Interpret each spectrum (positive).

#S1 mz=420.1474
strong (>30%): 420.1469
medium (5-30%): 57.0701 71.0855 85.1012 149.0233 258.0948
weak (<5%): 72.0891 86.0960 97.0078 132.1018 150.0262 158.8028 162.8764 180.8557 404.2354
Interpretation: Tentatively COC1C(O)C(CO)OC(OC2C(O)C(CO)OC(O)C2NC(C)=O)C1O or a related isomer (C15H27NO11, [M+Na]+). Likely class: Organooxygen compounds. Another ion of the same compound would help confirm this. (p = 0.50). Retention time: 67 s.
Peak assignments: m/z 57.0701 C4H9+ | m/z 71.0855 C5H11+ | m/z 85.1012 C6H13+ | m/z 86.0960 C5H12N+ | m/z 132.1018 C6H14NO2+ | m/z 149.0233 C8H5O3+ | m/z 258.0948 C9H17NNaO6+ | m/z 420.1469 precursor

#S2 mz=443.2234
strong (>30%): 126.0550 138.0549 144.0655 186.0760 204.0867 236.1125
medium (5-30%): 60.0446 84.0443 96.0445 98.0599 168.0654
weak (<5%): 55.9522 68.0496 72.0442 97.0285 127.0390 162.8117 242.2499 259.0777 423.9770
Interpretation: Small ions: 168.0654 C8H10NO3+, 144.0655 C6H10NO3+, 138.0549 C7H8NO2+, 126.0550 C6H8NO2+, 98.0599 C5H8NO+, 96.0445 C5H6NO+, 84.0443 C4H6NO+, 60.0446 C2H6NO+. Candidate ion formulas, none certain: C17H35N2O11+ 0.19. Retention time: 67 s.

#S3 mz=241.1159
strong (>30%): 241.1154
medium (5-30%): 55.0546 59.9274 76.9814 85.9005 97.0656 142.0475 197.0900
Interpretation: Ion C9H18N2NaO4+, likely [M+Na]+ of C9H18N2O4; structure open. A better scan would help confirm this. (p = 0.72). Retention time: 70 s.
Peak assignments: m/z 55.0546 C4H7+ | m/z 97.0656 C6H9O+ | m/z 142.0475 C4H9NNaO3+ | m/z 197.0900 C7H14N2NaO3+ | m/z 241.1154 precursor

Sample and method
Organism: Mus musculus
MS platform: Q Exactive
Project: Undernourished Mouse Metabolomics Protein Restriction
